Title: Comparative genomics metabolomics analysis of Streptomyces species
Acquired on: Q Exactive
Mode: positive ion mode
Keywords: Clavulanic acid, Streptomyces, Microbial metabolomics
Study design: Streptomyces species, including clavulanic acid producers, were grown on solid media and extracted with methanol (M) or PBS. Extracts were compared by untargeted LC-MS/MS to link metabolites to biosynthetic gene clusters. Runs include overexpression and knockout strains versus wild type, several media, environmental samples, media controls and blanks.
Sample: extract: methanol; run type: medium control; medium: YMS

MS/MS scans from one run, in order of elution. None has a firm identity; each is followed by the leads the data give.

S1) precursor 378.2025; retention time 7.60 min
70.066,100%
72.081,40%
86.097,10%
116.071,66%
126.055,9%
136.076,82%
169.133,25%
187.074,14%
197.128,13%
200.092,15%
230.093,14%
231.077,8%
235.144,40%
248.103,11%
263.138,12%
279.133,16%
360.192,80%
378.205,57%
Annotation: Tentatively Tyr-Val-Pro, CC(C)C(NC(=O)C(N)Cc1ccc(O)cc1)C(=O)N1CCCC1C(=O)O or a related isomer (C19H27N3O5, [M+H]+). A better scan would help confirm this.
Fragment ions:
  m/z 70.066 C4H8N+
  m/z 72.081 C4H10N+
  m/z 86.097 C5H12N+
  m/z 116.071 C5H10NO2+
  m/z 126.055 C6H8NO2+
  m/z 136.076 C8H10NO+
  m/z 169.133 C9H17N2O+
  m/z 187.074 C10H9N3O+•
  m/z 197.128 C10H17N2O2+ (loss of C9H11NO3)
  m/z 200.092 C9H14NO4+ (loss of C10H14N2O)
  m/z 230.093 C12H12N3O2+ (loss of C7H16O3)
  m/z 231.077 C12H11N2O3+ (loss of C7H17NO2)
  m/z 235.144 C13H19N2O2+ (loss of C6H9NO3)
  m/z 248.103 C12H14N3O3+ (loss of C7H14O2)
  m/z 279.133 C14H19N2O4+ (loss of C5H9NO)
  m/z 360.192 C19H26N3O4+ (loss of H2O)
  m/z 378.205 precursor
Chance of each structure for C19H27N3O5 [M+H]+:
  Val-Tyr-Pro, CC(C)C(N)C(=O)NC(Cc1ccc(O)cc1)C(=O)N1CCCC1C(=O)O: 0.25
  Tyr-Val-Pro, CC(C)C(NC(=O)C(N)Cc1ccc(O)cc1)C(=O)N1CCCC1C(=O)O: 0.18
  not listed: 0.57

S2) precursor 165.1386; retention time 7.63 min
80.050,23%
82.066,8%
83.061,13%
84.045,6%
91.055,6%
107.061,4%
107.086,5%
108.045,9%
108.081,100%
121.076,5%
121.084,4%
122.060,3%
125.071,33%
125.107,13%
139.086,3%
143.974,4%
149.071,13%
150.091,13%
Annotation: Likely formula C10H16N2 ([M+H]+, ion C10H17N2+).
Fragment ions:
  m/z 80.050 C5H6N+ (loss of C5H11N)
  m/z 82.066 C5H8N+ (loss of C5H9N)
  m/z 83.061 C4H7N2+ (loss of C6H10)
  m/z 91.055 C7H7+ (loss of C3H10N2)
  m/z 107.061 C6H7N2+ (loss of C4H10)
  m/z 107.086 C8H11+ (loss of C2H6N2)
  m/z 108.081 C7H10N+ (loss of C3H7N)
  m/z 121.076 C7H9N2+ (loss of C3H8)
  m/z 125.107 C7H13N2+ (loss of C3H4)
Chance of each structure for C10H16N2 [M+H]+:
  2,3,5-trimethyl-3,4-dihydro-1H-pyrrolo[1,2-c]pyrimidine, Cc1ccn2c1CC(C)N(C)C2: 0.10
  C1=C(C2=NCCCC2)CCCN1: 0.09
  6-(pyrrolidin-2-ylidenemethyl)-2,3,4,5-tetrahydropyridine, C(=C1CCCN1)C1=NCCCC1: 0.06
  2,7-diazatricyclo[6.2.2.02,7]dodec-4-ene, C1=CCN2C3CCC(CC3)N2C1: 0.06
  C#CC1CN2CCC1CC2CN: 0.04
  not listed: 0.65

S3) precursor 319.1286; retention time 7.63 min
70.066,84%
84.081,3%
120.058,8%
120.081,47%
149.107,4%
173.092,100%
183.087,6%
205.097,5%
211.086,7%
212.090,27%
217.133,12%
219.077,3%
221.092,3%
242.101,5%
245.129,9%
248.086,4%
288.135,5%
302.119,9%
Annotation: Ion formula probably C16H19N2O5+. Another ion of the same compound would help confirm this.
Fragment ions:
  m/z 70.066 C4H8N+
  m/z 120.081 C8H10N+ (loss of C8H9NO5)
  m/z 173.092 C7H13N2O3+ (loss of C9H6O2)
  m/z 205.097 C11H13N2O2+ (loss of C5H6O3)
  m/z 211.086 C13H11N2O+ (loss of C3H8O4)
  m/z 217.133 C13H17N2O+ (loss of C3H2O4)
  m/z 245.129 C14H17N2O2+ (loss of C2H2O3)

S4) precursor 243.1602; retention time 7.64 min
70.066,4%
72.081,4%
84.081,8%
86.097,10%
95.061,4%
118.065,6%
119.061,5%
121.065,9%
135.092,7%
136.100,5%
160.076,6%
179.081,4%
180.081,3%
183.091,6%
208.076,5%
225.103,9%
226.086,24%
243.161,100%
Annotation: By mass alone: 135.092 C8H11N2+, 119.061 C7H7N2+, 118.065 C8H8N+, 95.061 C5H7N2+, 86.097 C5H12N+, 84.081 C5H10N+. Commonly read as 84.081 (lysine or pipecolate immonium), though other structures fit. No confident formula. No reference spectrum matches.

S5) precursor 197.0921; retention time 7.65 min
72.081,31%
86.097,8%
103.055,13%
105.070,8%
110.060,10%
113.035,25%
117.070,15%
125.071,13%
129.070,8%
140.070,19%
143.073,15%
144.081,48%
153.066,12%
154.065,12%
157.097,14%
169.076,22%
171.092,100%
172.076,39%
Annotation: Ion formula probably C9H13N2O3+. Another ion of the same compound would help confirm this. Much of the strong signal is not assigned to this ion.

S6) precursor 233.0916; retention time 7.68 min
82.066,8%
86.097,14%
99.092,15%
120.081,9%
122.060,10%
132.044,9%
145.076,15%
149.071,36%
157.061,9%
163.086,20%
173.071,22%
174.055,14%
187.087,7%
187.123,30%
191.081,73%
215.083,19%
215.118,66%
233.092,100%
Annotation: Ion formula probably C12H13N2O3+. A better scan would help confirm this.
Fragment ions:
  m/z 82.066 C5H8N+ (loss of C7H5NO3)
  m/z 120.081 C8H10N+ (loss of C4H3NO3)
  m/z 122.060 C7H8NO+ (loss of C5H5NO2)
  m/z 132.044 C8H6NO+ (loss of C4H7NO2)
  m/z 145.076 C9H9N2+ (loss of C3H4O3)
  m/z 149.071 C8H9N2O+ (loss of C4H4O2)
  m/z 157.061 C6H9N2O3+ (loss of C6H4)
  m/z 163.086 C9H11N2O+ (loss of C3H2O2)
  m/z 173.071 C10H9N2O+ (loss of C2H4O2)
  m/z 174.055 C10H8NO2+ (loss of C2H5NO)
  m/z 187.087 C11H11N2O+ (loss of CH2O2)
  m/z 191.081 C10H11N2O2+ (loss of C2H2O)
  m/z 215.083 C12H11N2O2+ (loss of H2O)
  m/z 233.092 precursor

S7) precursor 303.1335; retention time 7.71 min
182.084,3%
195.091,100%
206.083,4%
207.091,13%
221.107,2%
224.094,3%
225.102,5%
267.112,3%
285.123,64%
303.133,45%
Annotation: [M+H]+ of C16H18N2O4; best candidate, uncertain: Aspergillspin B, OCC(O)C(O)CC(O)c1nccc2c1[nH]c1ccccc12.
Fragment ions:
  m/z 195.091 C13H11N2+ (loss of C3H8O4)
  m/z 207.091 C14H11N2+ (loss of C2H8O4)
  m/z 225.102 C14H13N2O+ (loss of C2H6O3)
  m/z 303.133 precursor
Chance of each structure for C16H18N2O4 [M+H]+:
  Aspergillspin B, OCC(O)C(O)CC(O)c1nccc2c1[nH]c1ccccc12: 0.62
  not listed: 0.38

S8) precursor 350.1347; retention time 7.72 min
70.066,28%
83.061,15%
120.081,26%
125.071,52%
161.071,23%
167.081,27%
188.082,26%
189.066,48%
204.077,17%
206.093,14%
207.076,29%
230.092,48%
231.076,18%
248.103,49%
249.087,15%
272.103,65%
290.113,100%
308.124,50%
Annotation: Neutral losses: C2H2O to 308.124, C2H4O2 to 290.113, C6H10O4 to 204.077, C6H10O5 to 188.082. Ranked ion formulas (unconfirmed): C16H20N3O6+ (95% of fragment height). If right, neutral C16H19N3O6, [M+H]+. Under C16H20N3O6+: peaks explained: 308.124 C14H18N3O5+, 290.113 C14H16N3O4+, 272.103 C14H14N3O3+, 249.087 C12H13N2O4+, 248.103 C12H14N3O3+, 231.076 C12H11N2O3+, 230.092 C12H12N3O2+, 207.076 C10H11N2O3+, 206.093 C10H12N3O2+, 204.077 C10H10N3O2+, 189.066 C10H9N2O2+, 188.082 C10H10N3O+, 167.081 C8H11N2O2+, 161.071 C9H9N2O+, 125.071 C6H9N2O+, 120.081 C8H10N+, 83.061 C4H7N2+, 70.066 C4H8N+. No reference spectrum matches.
